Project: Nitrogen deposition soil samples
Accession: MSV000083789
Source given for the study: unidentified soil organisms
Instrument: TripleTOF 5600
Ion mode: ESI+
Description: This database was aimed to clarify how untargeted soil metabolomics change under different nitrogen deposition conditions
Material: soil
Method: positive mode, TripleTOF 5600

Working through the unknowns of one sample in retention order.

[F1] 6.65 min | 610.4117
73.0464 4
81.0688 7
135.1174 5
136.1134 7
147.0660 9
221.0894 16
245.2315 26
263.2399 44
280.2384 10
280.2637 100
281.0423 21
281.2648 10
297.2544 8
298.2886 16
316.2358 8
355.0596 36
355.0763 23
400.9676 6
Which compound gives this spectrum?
By mass alone: 136.1134 C9H14N+, 135.1174 C10H15+. Formula: undetermined. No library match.

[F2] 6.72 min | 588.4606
291.1922 5 C16H28NaO3+
293.2186 8
318.2337 11
320.2565 100
Which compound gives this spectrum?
Ion formula probably C34H63NNaO5+. Another ion of the same compound would help confirm this.

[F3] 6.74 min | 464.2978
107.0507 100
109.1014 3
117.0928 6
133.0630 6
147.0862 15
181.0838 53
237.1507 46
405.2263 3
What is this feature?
The ion is C26H42NO6+. This scan alone may not settle the call. Much of the strong signal is not assigned to this ion.

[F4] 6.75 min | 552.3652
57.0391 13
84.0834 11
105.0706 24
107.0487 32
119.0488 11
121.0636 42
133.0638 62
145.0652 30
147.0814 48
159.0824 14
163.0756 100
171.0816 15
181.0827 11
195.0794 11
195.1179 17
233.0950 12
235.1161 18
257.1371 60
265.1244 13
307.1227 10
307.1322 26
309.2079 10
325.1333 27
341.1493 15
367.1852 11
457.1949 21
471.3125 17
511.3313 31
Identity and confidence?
By mass alone: 105.0706 C8H9+. Tentative formulas, best first: C34H50NO5+ 0.09. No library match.

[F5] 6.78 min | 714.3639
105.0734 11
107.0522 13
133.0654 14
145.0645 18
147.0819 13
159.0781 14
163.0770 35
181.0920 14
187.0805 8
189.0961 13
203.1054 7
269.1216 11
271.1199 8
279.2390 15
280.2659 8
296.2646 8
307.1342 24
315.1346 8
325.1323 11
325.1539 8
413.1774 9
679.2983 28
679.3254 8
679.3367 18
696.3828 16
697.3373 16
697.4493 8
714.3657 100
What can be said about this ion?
Mass differences fit NH3 to 697.3373, H2O + NH3 to 679.3254. Formula: undetermined. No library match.

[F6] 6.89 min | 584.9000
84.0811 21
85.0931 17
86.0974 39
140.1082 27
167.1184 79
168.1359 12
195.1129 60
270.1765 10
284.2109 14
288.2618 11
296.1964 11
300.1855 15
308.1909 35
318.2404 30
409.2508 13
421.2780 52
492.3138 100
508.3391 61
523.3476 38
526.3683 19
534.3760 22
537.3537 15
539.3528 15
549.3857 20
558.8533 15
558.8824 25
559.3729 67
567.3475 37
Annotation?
By mass alone: 140.1082 C8H14NO+, 86.0974 C5H12N+, 84.0811 C5H10N+. Often a marker: 86.0974 (leucine or isoleucine immonium), 84.0811 (lysine or pipecolate immonium); isomers are possible. Formula: undetermined. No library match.

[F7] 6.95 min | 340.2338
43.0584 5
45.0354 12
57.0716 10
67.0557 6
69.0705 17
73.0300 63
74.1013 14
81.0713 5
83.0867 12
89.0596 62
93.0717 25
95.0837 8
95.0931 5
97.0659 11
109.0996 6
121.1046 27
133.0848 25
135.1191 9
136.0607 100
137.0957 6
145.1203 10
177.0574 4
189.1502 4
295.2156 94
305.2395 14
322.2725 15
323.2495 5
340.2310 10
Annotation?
By mass alone: 97.0659 C6H9O+, 89.0596 C4H9O2+, 83.0867 C6H11+, 69.0705 C5H9+, 67.0557 C5H7+. Often a marker: 89.0596 (polyethylene glycol unit); isomers are possible. Formula: undetermined. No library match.

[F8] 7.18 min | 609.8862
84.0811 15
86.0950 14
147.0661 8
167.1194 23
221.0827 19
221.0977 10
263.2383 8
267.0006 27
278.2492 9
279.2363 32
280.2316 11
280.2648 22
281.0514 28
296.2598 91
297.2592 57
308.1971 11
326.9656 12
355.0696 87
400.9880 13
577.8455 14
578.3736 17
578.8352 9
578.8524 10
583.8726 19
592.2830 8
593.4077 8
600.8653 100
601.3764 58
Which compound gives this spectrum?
By mass alone: 86.0950 C5H12N+, 84.0811 C5H10N+. Formula: undetermined. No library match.

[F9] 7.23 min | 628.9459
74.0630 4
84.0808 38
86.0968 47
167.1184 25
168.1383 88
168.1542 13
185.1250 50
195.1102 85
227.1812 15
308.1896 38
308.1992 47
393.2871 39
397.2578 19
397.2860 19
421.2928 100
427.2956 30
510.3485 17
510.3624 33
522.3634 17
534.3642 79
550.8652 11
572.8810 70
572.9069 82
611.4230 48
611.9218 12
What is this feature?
Mass differences fit NH3 to 611.9218, C4H8 to 572.8810. By mass alone: 86.0968 C5H12N+, 84.0808 C5H10N+. Often a marker: 86.0968 (leucine or isoleucine immonium), 84.0808 (lysine or pipecolate immonium); isomers are possible. Formula: undetermined. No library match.

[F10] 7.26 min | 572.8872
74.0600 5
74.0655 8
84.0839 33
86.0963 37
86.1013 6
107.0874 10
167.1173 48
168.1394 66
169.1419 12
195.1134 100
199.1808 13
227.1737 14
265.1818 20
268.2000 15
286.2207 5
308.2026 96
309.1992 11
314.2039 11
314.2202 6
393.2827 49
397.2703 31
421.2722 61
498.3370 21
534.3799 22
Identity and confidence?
By mass alone: 168.1394 C10H18NO+, 86.0963 C5H12N+, 74.0600 C3H8NO+. Often a marker: 86.0963 (leucine or isoleucine immonium); isomers are possible. Formula: undetermined. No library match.

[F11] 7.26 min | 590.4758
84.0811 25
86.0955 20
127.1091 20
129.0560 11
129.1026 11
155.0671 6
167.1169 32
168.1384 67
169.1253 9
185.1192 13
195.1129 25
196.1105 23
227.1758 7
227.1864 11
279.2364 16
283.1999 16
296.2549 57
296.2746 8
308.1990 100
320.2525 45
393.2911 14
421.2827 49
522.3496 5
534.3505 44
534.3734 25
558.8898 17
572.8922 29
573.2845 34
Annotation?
By mass alone: 86.0955 C5H12N+, 84.0811 C5H10N+. Often a marker: 86.0955 (leucine or isoleucine immonium), 84.0811 (lysine or pipecolate immonium); isomers are possible. Formula: undetermined. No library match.

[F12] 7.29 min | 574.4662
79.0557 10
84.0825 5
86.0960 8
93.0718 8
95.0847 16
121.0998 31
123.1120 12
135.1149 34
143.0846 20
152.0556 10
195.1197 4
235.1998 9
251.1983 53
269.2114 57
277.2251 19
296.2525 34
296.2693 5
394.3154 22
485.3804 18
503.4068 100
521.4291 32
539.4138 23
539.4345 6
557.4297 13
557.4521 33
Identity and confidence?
By mass alone: 86.0960 C5H12N+. Tentative formulas, best first: C32H64NO7+ 0.40. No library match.

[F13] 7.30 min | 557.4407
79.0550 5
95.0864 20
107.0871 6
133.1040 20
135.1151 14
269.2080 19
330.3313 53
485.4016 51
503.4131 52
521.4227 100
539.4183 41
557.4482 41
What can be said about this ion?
Mass differences fit 2 H2O to 521.4227. By mass alone: 95.0864 C7H11+, 79.0550 C6H7+. Formula: undetermined. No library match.

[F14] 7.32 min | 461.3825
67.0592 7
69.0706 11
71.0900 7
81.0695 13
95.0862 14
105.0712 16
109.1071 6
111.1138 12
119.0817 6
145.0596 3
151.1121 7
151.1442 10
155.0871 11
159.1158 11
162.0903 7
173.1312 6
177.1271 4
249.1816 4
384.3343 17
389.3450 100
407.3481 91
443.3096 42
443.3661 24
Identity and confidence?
Mass differences fit 3 H2O to 407.3481. By mass alone: 95.0862 C7H11+, 69.0706 C5H9+. Formula: undetermined. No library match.

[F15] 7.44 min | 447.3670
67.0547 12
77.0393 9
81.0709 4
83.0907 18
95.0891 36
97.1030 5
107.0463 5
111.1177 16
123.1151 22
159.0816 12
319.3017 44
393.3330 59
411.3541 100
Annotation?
Mass differences fit 3 H2O to 393.3330. By mass alone: 111.1177 C8H15+, 77.0393 C6H5+, 67.0547 C5H7+. Formula: undetermined. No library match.

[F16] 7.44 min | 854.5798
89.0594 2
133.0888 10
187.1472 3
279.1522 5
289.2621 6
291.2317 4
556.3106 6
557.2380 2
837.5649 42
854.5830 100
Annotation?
Ion formula probably C43H84NO15+. This scan alone may not settle the call.

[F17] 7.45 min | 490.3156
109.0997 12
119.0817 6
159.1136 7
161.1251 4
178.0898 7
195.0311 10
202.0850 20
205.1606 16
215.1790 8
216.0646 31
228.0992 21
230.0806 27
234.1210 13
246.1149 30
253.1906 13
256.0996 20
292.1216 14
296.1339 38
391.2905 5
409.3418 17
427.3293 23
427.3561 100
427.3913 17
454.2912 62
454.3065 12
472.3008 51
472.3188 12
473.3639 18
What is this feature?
Likely formula C28H43NO6 ([M+H]+, ion C28H44NO6+).

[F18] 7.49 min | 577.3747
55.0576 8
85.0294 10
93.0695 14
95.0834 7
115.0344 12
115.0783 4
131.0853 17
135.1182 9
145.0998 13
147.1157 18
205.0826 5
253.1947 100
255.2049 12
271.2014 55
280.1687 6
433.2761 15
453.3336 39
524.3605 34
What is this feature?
By mass alone: 135.1182 C10H15+, 85.0294 C4H5O2+. Formula: undetermined. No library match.

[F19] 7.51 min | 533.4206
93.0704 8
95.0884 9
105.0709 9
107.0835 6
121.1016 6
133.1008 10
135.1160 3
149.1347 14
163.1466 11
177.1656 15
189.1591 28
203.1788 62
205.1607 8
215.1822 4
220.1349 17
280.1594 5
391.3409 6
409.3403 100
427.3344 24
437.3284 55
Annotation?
By mass alone: 121.1016 C9H13+, 105.0709 C8H9+, 93.0704 C7H9+. Formula: undetermined. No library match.
